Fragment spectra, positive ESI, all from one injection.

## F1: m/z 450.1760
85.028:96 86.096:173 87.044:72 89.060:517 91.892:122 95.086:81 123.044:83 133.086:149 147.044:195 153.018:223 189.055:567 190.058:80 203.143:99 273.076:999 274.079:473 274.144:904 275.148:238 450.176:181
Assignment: Ion formula probably C22H28NO9+. Estimated probability 0.57. Retention 184 s.
Assigned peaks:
85.028: C4H5O2+
86.096: C5H12N+
87.044: C4H7O2+
89.060: C4H9O2+
95.086: C7H11+
123.044: C7H7O2+
133.086: C6H13O3+
147.044: C9H7O2+
153.018: C7H5O4+
189.055: C11H9O3+
203.143: C14H19O+
273.076: C15H13O5+
274.144: C16H20NO3+
450.176: C22H28NO9+ (precursor)

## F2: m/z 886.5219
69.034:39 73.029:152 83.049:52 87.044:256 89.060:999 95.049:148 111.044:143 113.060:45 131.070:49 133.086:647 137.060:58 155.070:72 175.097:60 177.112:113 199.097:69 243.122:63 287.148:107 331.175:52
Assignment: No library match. No confident formula. Small ions: 155.070 C8H11O3+, 137.060 C8H9O2+, 133.086 C6H13O3+, 111.044 C6H7O2+, 95.049 C6H7O+, 89.060 C4H9O2+, 87.044 C4H7O2+, 83.049 C5H7O+, 73.029 C3H5O2+. Often a marker: 133.086 (polyethylene glycol unit), 89.060 (polyethylene glycol unit); isomers are possible. Retention 171 s.

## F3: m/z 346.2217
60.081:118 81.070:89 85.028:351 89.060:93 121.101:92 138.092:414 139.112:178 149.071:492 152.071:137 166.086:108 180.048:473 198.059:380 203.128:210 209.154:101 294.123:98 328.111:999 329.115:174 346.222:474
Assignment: Composition C17H32NO6+; not identified further. This scan alone may not settle the call. Retention 177 s.

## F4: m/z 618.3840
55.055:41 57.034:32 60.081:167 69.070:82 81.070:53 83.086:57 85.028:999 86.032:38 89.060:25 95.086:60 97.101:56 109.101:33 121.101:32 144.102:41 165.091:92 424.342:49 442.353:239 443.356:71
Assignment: C31H56NO11+; most likely C31H55NO11 as [M+H]+. No structure assigned. Likely class: Fatty Acyls. Estimated probability 0.83. Retention 240 s.
Assigned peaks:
55.055: C4H7+
60.081: C3H10N+
69.070: C5H9+
81.070: C6H9+
83.086: C6H11+
85.028: C4H5O2+
95.086: C7H11+
97.101: C7H13+
144.102: C7H14NO2+
165.091: C10H13O2+
424.342: C25H46NO4+
442.353: C25H48NO5+

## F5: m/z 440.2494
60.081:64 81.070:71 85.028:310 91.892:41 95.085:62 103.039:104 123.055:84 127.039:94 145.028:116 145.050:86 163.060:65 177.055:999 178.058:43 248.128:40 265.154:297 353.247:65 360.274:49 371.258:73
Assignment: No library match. No confident formula. Small ions: 163.060 C6H11O5+, 145.050 C6H9O4+, 127.039 C6H7O3+, 123.055 C6H7N2O+, 103.039 C4H7O3+, 95.085 C7H11+, 85.028 C4H5O2+, 81.070 C6H9+, 60.081 C3H10N+. Often a marker: 85.028 (the acylcarnitine marker); isomers are possible. Retention 208 s.

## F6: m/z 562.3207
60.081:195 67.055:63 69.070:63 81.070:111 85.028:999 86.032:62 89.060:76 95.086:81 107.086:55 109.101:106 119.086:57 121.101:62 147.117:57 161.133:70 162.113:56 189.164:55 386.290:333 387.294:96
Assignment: C27H48NO11+; most likely C27H47NO11 as [M+H]+. No structure assigned. Estimated probability 0.78. Retention 213 s.
Assigned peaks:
60.081: C3H10N+
67.055: C5H7+
69.070: C5H9+
81.070: C6H9+
85.028: C4H5O2+
89.060: C4H9O2+
95.086: C7H11+
107.086: C8H11+
109.101: C8H13+
119.086: C9H11+
121.101: C9H13+
147.117: C11H15+
161.133: C12H17+
162.113: C7H16NO3+
189.164: C14H21+
386.290: C21H40NO5+

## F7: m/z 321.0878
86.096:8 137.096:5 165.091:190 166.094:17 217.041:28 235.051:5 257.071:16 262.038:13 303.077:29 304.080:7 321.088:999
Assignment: Ion formula probably C13H18N2NaO4S+. Estimated probability 0.65. Retention 185 s.
Assigned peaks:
86.096: C5H12N+
165.091: C10H13O2+
217.041: C9H10N2NaOS+
257.071: C12H14N2NaOS+ loss of CH2O2 + H2O
303.077: C13H16N2NaO3S+ loss of H2O
321.088: C13H18N2NaO4S+ (precursor)

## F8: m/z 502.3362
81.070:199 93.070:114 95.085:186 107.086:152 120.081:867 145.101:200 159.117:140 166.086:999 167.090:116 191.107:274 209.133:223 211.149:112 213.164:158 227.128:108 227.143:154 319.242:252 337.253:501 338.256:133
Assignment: Ion formula probably C26H48NO8+. This scan alone may not settle the call. Estimated probability 0.67. Retention 274 s.
Assigned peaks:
81.070: C6H9+
93.070: C7H9+
95.085: C7H11+
107.086: C8H11+
145.101: C11H13+
159.117: C12H15+
166.086: C9H12NO2+
191.107: C12H15O2+
209.133: C16H17+
211.149: C16H19+
213.164: C16H21+
227.128: C12H19O4+
227.143: C16H19O+
337.253: C24H33O+

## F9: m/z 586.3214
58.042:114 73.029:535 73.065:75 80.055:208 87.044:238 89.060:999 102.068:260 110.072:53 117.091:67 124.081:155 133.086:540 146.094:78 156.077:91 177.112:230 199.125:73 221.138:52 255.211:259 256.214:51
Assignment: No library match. No confident formula. Small ions: 156.077 C6H10N3O2+, 133.086 C6H13O3+, 117.091 C6H13O2+, 110.072 C5H8N3+, 89.060 C4H9O2+, 87.044 C4H7O2+, 73.065 C4H9O+, 73.029 C3H5O2+. Often a marker: 133.086 (polyethylene glycol unit), 89.060 (polyethylene glycol unit); isomers are possible. Retention 227 s.

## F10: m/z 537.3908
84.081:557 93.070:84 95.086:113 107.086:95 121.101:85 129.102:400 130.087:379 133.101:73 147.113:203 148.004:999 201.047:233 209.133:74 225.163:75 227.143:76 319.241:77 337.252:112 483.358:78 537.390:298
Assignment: Ion formula probably C30H53N2O6+. This scan alone may not settle the call. Estimated probability 0.75. Retention 212 s.
Assigned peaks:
84.081: C5H10N+
93.070: C7H9+
95.086: C7H11+
107.086: C8H11+
121.101: C9H13+
129.102: C6H13N2O+
130.087: C6H12NO2+
133.101: C10H13+
147.113: C6H15N2O2+
209.133: C16H17+
225.163: C17H21+
227.143: C16H19O+
483.358: C30H47N2O3+ loss of 3 H2O
537.390: C30H53N2O6+ (precursor)

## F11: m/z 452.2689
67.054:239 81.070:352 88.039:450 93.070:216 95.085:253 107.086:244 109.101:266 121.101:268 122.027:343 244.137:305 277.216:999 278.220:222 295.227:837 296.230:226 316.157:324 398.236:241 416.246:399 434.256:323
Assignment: C21H42NO7S+; most likely C21H41NO7S as [M+H]+. No structure assigned. Estimated probability 0.76. Retention 203 s.
Assigned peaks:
67.054: C5H7+
81.070: C6H9+
88.039: C3H6NO2+
93.070: C7H9+
95.085: C7H11+
107.086: C8H11+
109.101: C8H13+
121.101: C9H13+
122.027: C3H8NO2S+
244.137: C12H22NO2S+
277.216: C18H29O2+
295.227: C18H31O3+
398.236: C21H36NO4S+ loss of 3 H2O
416.246: C21H38NO5S+ loss of 2 H2O
434.256: C21H40NO6S+ loss of H2O

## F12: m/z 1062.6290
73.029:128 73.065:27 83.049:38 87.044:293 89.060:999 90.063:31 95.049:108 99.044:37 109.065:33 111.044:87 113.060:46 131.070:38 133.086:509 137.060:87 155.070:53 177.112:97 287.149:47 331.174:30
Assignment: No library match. No confident formula. Small ions: 155.070 C8H11O3+, 137.060 C8H9O2+, 133.086 C6H13O3+, 111.044 C6H7O2+, 95.049 C6H7O+, 89.060 C4H9O2+, 87.044 C4H7O2+, 73.029 C3H5O2+. Often a marker: 133.086 (polyethylene glycol unit), 89.060 (polyethylene glycol unit); isomers are possible. Retention 179 s.

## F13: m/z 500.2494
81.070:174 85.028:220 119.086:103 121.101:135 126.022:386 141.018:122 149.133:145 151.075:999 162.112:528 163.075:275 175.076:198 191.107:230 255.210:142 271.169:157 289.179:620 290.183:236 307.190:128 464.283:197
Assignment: Composition C24H38NO10+; not identified further. This scan alone may not settle the call. Estimated probability 0.97. Retention 228 s.
Assigned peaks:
81.070: C6H9+
85.028: C4H5O2+
119.086: C9H11+
121.101: C9H13+
141.018: C6H5O4+
149.133: C11H17+
151.075: C9H11O2+
162.112: C7H16NO3+
163.075: C10H11O2+
175.076: C11H11O2+
191.107: C12H15O2+
255.210: C19H27+
271.169: C18H23O2+
289.179: C18H25O3+
307.190: C18H27O4+

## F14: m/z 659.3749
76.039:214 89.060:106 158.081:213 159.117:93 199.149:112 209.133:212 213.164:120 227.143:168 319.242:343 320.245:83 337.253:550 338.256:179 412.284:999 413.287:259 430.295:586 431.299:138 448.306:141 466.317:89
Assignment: Composition C32H55N2O12+; not identified further. Likely class: Steroids and steroid derivatives. Estimated probability 0.98. Retention 219 s.
Assigned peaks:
76.039: C2H6NO2+
89.060: C4H9O2+
158.081: C7H12NO3+
159.117: C12H15+
199.149: C15H19+
209.133: C16H17+
213.164: C16H21+
227.143: C16H19O+
319.242: C24H31+
337.253: C24H33O+
430.295: C26H40NO4+
448.306: C26H42NO5+
466.317: C26H44NO6+

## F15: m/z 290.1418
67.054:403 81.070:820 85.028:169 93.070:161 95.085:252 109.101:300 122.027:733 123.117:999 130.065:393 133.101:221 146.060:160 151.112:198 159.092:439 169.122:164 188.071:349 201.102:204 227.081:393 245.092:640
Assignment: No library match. Formula candidates: C13H24NO4S+, score 0.19. Small ions: 169.122 C10H17O2+, 159.092 C10H11N2+, 151.112 C10H15O+, 133.101 C10H13+, 130.065 C9H8N+, 123.117 C9H15+, 109.101 C8H13+, 95.085 C7H11+, 93.070 C7H9+, 85.028 C4H5O2+, 81.070 C6H9+, 67.054 C5H7+. Often a marker: 159.092 (tryptophan immonium), 130.065 (indole methylene); isomers are possible. Retention 171 s.

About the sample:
Species: Homo sapiens
Instrument: Q Exactive
Study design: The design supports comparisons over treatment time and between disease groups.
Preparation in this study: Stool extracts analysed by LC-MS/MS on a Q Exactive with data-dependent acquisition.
Time: week 6
Material: feces
Clinical group: Crohn's disease
Data set: Untargeted Metabolomics Samples UCSD
